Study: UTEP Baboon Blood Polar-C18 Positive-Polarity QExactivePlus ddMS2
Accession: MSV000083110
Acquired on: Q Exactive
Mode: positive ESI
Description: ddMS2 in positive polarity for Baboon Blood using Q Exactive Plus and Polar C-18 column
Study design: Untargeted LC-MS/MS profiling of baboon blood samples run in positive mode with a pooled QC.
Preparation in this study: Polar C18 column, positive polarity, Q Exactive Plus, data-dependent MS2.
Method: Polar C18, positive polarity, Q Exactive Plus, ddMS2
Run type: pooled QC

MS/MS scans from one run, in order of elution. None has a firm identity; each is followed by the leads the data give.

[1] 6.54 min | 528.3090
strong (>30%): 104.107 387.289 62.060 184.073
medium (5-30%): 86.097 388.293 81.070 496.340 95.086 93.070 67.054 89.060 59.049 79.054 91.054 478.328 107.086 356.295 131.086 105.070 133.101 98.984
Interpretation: Ion formula probably C27H47NO7P+. Estimated probability 0.65.
Peak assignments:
- 59.049 C3H7O+
- 62.060 C2H8NO+
- 67.054 C5H7+
- 79.054 C6H7+
- 81.070 C6H9+
- 86.097 C5H12N+
- 91.054 C7H7+
- 93.070 C7H9+
- 95.086 C7H11+
- 98.984 H4O4P+
- 104.107 C5H14NO+
- 105.070 C8H9+
- 107.086 C8H11+
- 131.086 C10H11+
- 133.101 C10H13+
- 184.073 C5H15NO4P+
- 356.295 C24H38NO+
- 387.289 C25H39O3+

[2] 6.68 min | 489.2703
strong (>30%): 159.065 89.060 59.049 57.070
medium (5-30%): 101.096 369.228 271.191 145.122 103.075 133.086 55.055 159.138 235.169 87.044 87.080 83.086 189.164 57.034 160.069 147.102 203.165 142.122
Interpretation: C24H41O10+; most likely C24H40O10 as [M+H]+. No structure assigned. Estimated probability 0.87.
Peak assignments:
- 55.055 C4H7+
- 57.034 C3H5O+
- 57.070 C4H9+
- 59.049 C3H7O+
- 83.086 C6H11+
- 87.044 C4H7O2+
- 87.080 C5H11O+
- 89.060 C4H9O2+
- 101.096 C6H13O+
- 103.075 C5H11O2+
- 133.086 C6H13O3+
- 145.122 C8H17O2+
- 147.102 C7H15O3+
- 159.065 C7H11O4+
- 159.138 C9H19O2+
- 189.164 C14H21+
- 203.165 C11H23O3+
- 235.169 C15H23O2+
- 271.191 C15H27O4+
- 369.228 C20H33O6+

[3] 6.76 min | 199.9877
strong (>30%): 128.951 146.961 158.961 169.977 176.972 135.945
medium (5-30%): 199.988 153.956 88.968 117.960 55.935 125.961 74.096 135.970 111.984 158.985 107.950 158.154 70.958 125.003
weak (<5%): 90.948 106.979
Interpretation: Likely iron adduct ion: FeC5H8N2O3+. Estimated probability 0.93.

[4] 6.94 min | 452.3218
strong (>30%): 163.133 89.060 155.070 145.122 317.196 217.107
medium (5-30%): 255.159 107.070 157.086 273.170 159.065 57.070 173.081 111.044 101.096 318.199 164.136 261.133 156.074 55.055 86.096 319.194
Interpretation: Tentatively Bis[2-(2-butoxyethoxy)ethyl] hexandioate, CCCCOCCOCCOC(=O)CCCCC(=O)OCCOCCOCCCC (C22H42O8, [M+NH4]+). Estimated probability 0.69.
Candidates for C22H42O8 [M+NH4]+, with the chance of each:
- Bis[2-(2-butoxyethoxy)ethyl] hexandioate, CCCCOCCOCCOC(=O)CCCCC(=O)OCCOCCOCCCC (0.69)
- other (0.31)
Peak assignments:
- 55.055 C4H7+
- 57.070 C4H9+
- 89.060 C4H9O2+
- 101.096 C6H13O+
- 107.070 C4H11O3+
- 111.044 C6H7O2+
- 145.122 C8H17O2+
- 155.070 C8H11O3+
- 157.086 C8H13O3+
- 159.065 C7H11O4+
- 163.133 C8H19O3+
- 173.081 C8H13O4+
- 217.107 C10H17O5+

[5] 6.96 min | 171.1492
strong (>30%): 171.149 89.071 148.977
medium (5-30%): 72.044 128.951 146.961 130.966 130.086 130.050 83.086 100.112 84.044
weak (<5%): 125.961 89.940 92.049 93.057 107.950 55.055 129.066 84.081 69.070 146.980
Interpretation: C9H19N2O+; most likely C9H18N2O as [M+H]+. No structure assigned. Estimated probability 0.84.
Peak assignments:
- 55.055 C4H7+
- 69.070 C5H9+
- 72.044 C3H6NO+ (loss of C6H13N)
- 83.086 C6H11+ (loss of C3H8N2O)
- 84.044 C4H6NO+ (loss of C5H13N)
- 84.081 C5H10N+ (loss of C4H9NO)
- 89.071 C3H9N2O+ (loss of C6H10)
- 92.049 C6H6N+ (loss of C3H13NO)
- 100.112 C6H14N+ (loss of C3H5NO)
- 171.149 precursor

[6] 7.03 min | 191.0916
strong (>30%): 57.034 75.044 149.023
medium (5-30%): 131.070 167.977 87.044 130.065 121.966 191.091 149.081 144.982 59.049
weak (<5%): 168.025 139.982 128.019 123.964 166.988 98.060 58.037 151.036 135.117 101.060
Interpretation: C8H15O5+; most likely C8H14O5 as [M+H]+. No structure assigned. Estimated probability 0.77.
Peak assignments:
- 57.034 C3H5O+
- 59.049 C3H7O+
- 75.044 C3H7O2+
- 87.044 C4H7O2+
- 131.070 C6H11O3+ (loss of C2H4O2)
- 149.081 C6H13O4+ (loss of C2H2O)
- 191.091 precursor

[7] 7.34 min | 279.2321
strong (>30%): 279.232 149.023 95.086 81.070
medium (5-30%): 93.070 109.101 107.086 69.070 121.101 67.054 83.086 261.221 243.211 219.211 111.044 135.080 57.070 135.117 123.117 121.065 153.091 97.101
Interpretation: Composition C18H31O2+; not identified further. Estimated probability 1.00.
Peak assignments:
- 57.070 C4H9+
- 67.054 C5H7+
- 69.070 C5H9+
- 81.070 C6H9+
- 83.086 C6H11+
- 93.070 C7H9+
- 95.086 C7H11+
- 97.101 C7H13+
- 107.086 C8H11+
- 109.101 C8H13+
- 111.044 C6H7O2+
- 121.065 C8H9O+
- 121.101 C9H13+
- 123.117 C9H15+
- 135.080 C9H11O+
- 135.117 C10H15+
- 153.091 C9H13O2+
- 219.211 C16H27+ (loss of C2H4O2)
- 243.211 C18H27+ (loss of 2 H2O)
- 261.221 C18H29O+ (loss of H2O)
- 279.232 precursor

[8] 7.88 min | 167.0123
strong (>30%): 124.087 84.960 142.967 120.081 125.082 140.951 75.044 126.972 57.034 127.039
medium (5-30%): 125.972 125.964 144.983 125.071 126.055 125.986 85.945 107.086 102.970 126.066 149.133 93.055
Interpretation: Likely inorganic or metal-containing ion. Estimated probability 0.80.

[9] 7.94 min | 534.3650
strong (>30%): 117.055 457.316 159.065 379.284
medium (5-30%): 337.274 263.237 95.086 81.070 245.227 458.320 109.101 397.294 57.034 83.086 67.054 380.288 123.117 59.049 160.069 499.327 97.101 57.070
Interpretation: C27H52NO9+; most likely C27H48O9 as [M+NH4]+. No structure assigned. This ion alone may not settle the call. Estimated probability 0.89.
Peak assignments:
- 57.034 C3H5O+
- 57.070 C4H9+
- 59.049 C3H7O+
- 67.054 C5H7+
- 81.070 C6H9+
- 83.086 C6H11+
- 95.086 C7H11+
- 97.101 C7H13+
- 109.101 C8H13+
- 117.055 C5H9O3+
- 123.117 C9H15+
- 159.065 C7H11O4+
- 245.227 C18H29+
- 263.237 C18H31O+
- 337.274 C21H37O3+
- 397.294 C23H41O5+
- 457.316 C25H45O7+ (loss of C2H7NO2)
- 499.327 C27H47O8+ (loss of H2O + NH3)

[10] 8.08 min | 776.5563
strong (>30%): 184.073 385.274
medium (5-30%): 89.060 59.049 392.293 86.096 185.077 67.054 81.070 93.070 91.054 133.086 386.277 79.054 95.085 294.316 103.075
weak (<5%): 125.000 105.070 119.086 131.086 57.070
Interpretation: Ion formula probably C45H79NO7P+. Estimated probability 0.85.
Peak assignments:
- 59.049 C3H7O+
- 67.054 C5H7+
- 79.054 C6H7+
- 81.070 C6H9+
- 86.096 C5H12N+
- 91.054 C7H7+
- 93.070 C7H9+
- 95.085 C7H11+
- 103.075 C5H11O2+
- 105.070 C8H9+
- 119.086 C9H11+
- 125.000 C2H6O4P+
- 184.073 C5H15NO4P+
- 294.316 C20H40N+
- 385.274 C25H37O3+
- 392.293 C20H43NO4P+

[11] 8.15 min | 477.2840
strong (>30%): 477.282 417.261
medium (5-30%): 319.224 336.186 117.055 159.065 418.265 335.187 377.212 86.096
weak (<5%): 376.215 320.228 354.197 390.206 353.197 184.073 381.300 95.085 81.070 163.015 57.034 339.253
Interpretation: Small ions: 117.055 C5H9O3+, 95.085 C7H11+, 86.096 C5H12N+, 81.070 C6H9+.

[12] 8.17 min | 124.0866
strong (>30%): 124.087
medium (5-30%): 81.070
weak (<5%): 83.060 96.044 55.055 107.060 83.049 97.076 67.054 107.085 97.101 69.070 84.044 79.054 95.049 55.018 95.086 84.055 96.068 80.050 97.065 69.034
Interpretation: Composition C6H10N3+; not identified further.

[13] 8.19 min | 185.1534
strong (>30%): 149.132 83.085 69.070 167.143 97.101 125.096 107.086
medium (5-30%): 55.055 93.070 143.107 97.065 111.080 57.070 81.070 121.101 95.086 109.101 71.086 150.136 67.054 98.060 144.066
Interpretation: Likely delta-Undecalactone, CCCCCCC1CCCC(=O)O1 or a close isomer (C11H20O2, [M+H]+). Estimated probability 0.79.
Candidates, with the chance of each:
- delta-Undecalactone, CCCCCCC1CCCC(=O)O1 as [M+H]+ (0.28)
- 11-hydroxyundecanoic acid, O=C(O)CCCCCCCCCCO as [M+H-H2O]+ (0.06)
- CCCCCCC1(C)CCC(=O)O1 as [M+H]+ (0.04)
- other (0.62)
Peak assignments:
- 55.055 C4H7+
- 57.070 C4H9+
- 67.054 C5H7+
- 69.070 C5H9+
- 71.086 C5H11+
- 81.070 C6H9+
- 83.085 C6H11+
- 93.070 C7H9+ (loss of C4H12O2)
- 95.086 C7H11+ (loss of C4H10O2)
- 97.065 C6H9O+ (loss of C5H12O)
- 97.101 C7H13+ (loss of C4H8O2)
- 107.086 C8H11+ (loss of C3H10O2)
- 109.101 C8H13+ (loss of C3H8O2)
- 111.080 C7H11O+ (loss of C4H10O)
- 121.101 C9H13+ (loss of C2H8O2)
- 125.096 C8H13O+ (loss of C3H8O)
- 143.107 C8H15O2+ (loss of C3H6)
- 149.132 C11H17+ (loss of 2 H2O)
- 167.143 C11H19O+ (loss of H2O)

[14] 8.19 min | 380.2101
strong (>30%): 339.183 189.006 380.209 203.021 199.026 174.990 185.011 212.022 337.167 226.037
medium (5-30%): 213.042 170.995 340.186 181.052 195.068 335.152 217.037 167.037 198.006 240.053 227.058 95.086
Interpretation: Likely metal adduct ion. Estimated probability 0.87.

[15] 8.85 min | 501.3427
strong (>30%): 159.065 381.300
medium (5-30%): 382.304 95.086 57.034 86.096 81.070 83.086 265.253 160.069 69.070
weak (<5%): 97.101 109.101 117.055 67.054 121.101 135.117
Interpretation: C27H49O8+; most likely C27H48O8 as [M+H]+. No structure assigned. Estimated probability 1.00.
Candidates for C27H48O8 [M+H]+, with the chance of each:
- 2,3-diacetyloxypropyl 12-acetyloxyoctadecanoate, CCCCCCC(CCCCCCCCCCC(=O)OCC(COC(C)=O)OC(C)=O)OC(C)=O (0.30)
- CCCCCCCC(CCCCCCCCCC(=O)OCC(COC(C)=O)OC(C)=O)OC(C)=O (0.08)
- 1,3-diacetyloxypropan-2-yl 12-acetyloxyoctadecanoate, CCCCCCC(CCCCCCCCCCC(=O)OC(COC(C)=O)COC(C)=O)OC(C)=O (0.05)
- other (0.57)
Peak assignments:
- 57.034 C3H5O+
- 69.070 C5H9+
- 81.070 C6H9+
- 83.086 C6H11+
- 95.086 C7H11+
- 97.101 C7H13+
- 109.101 C8H13+
- 117.055 C5H9O3+
- 159.065 C7H11O4+
- 265.253 C18H33O+
- 381.300 C23H41O4+

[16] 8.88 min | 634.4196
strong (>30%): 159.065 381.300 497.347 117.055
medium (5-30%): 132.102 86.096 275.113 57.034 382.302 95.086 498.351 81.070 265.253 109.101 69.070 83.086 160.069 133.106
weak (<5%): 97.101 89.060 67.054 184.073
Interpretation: Small ions: 132.102 C6H14NO2+, 117.055 C5H9O3+, 109.101 C8H13+, 95.086 C7H11+, 86.096 C5H12N+, 83.086 C6H11+, 81.070 C6H9+, 69.070 C5H9+, 57.034 C3H5O+.

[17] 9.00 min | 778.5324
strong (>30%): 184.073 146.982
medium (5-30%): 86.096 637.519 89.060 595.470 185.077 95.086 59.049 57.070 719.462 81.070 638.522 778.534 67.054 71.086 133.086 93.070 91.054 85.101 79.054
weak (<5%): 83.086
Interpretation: Ion formula probably C42H78NNaO8P+. A better scan would help confirm this. Estimated probability 0.82.
Peak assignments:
- 57.070 C4H9+
- 59.049 C3H7O+
- 67.054 C5H7+
- 71.086 C5H11+
- 79.054 C6H7+
- 81.070 C6H9+
- 83.086 C6H11+
- 85.101 C6H13+
- 86.096 C5H12N+
- 91.054 C7H7+
- 93.070 C7H9+
- 95.086 C7H11+
- 146.982 C2H5NaO4P+
- 719.462 C39H69NaO8P+ (loss of C3H9N)
- 778.534 precursor

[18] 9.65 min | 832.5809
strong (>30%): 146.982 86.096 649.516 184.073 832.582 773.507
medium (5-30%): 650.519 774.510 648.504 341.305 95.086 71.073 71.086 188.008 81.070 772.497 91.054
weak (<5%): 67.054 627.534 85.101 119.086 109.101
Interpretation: C46H84NNaO8P+; most likely C46H84NO8P as [M+Na]+. No structure assigned. Estimated probability 0.84.
Peak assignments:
- 67.054 C5H7+
- 71.086 C5H11+
- 81.070 C6H9+
- 85.101 C6H13+
- 86.096 C5H12N+
- 91.054 C7H7+
- 95.086 C7H11+
- 146.982 C2H5NaO4P+
- 188.008 C4H8NNaO4P+
- 341.305 C21H41O3+
- 773.507 C43H75NaO8P+ (loss of C3H9N)
- 832.582 precursor

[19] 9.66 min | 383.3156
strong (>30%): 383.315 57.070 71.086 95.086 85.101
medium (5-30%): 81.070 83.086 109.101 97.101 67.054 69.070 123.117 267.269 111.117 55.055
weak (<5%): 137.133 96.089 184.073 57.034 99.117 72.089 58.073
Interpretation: C23H43O4+; most likely C23H44O5 as [M+H-H2O]+. No structure assigned. Likely class: Glycerolipids. Estimated probability 0.75.
Peak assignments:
- 55.055 C4H7+
- 57.034 C3H5O+
- 57.070 C4H9+
- 67.054 C5H7+
- 69.070 C5H9+
- 71.086 C5H11+
- 81.070 C6H9+
- 83.086 C6H11+
- 85.101 C6H13+
- 95.086 C7H11+
- 97.101 C7H13+
- 99.117 C7H15+
- 109.101 C8H13+
- 111.117 C8H15+
- 123.117 C9H15+
- 137.133 C10H17+
- 267.269 C18H35O+
- 383.315 precursor

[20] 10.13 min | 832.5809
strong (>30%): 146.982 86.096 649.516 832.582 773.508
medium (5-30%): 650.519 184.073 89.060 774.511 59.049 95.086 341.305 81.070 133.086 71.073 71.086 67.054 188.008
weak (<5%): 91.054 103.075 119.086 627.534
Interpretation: C46H84NNaO8P+; most likely C46H84NO8P as [M+Na]+. No structure assigned. Likely class: Glycerophospholipids. A better scan would help confirm this. Estimated probability 0.76.
Peak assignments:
- 59.049 C3H7O+
- 67.054 C5H7+
- 71.086 C5H11+
- 81.070 C6H9+
- 86.096 C5H12N+
- 91.054 C7H7+
- 95.086 C7H11+
- 103.075 C5H11O2+
- 119.086 C9H11+
- 146.982 C2H5NaO4P+
- 188.008 C4H8NNaO4P+
- 341.305 C21H41O3+
- 773.508 C43H75NaO8P+ (loss of C3H9N)
- 832.582 precursor

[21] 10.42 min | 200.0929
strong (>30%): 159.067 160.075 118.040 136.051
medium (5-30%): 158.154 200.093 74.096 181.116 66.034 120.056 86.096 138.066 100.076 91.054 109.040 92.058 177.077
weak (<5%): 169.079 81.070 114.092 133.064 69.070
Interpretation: Ion formula probably C10H10N5+. Estimated probability 0.79.
Peak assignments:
- 66.034 C4H4N+
- 91.054 C7H7+
- 118.040 C6H4N3+ (loss of C4H6N2)
- 120.056 C6H6N3+ (loss of C4H4N2)
- 159.067 C8H7N4+ (loss of C2H3N)
- 160.075 C8H8N4+•
- 200.093 precursor

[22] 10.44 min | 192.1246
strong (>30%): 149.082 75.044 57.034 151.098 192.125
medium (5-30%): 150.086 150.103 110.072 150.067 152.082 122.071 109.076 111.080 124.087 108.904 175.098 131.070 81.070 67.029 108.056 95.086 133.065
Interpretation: Ion formula probably C9H14N5+. This spectrum alone may not be enough to confirm it. Estimated probability 0.84.
Peak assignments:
- 67.029 C3H3N2+
- 81.070 C6H9+
- 108.056 C5H6N3+ (loss of C4H8N2)
- 109.076 C6H9N2+ (loss of C3H5N3)
- 110.072 C5H8N3+ (loss of C4H6N2)
- 122.071 C6H8N3+ (loss of C3H6N2)
- 124.087 C6H10N3+ (loss of C3H4N2)
- 149.082 C7H9N4+ (loss of C2H5N)
- 150.103 C8H12N3+ (loss of CH2N2)
- 151.098 C7H11N4+ (loss of C2H3N)
- 175.098 C9H11N4+ (loss of NH3)
- 192.125 precursor
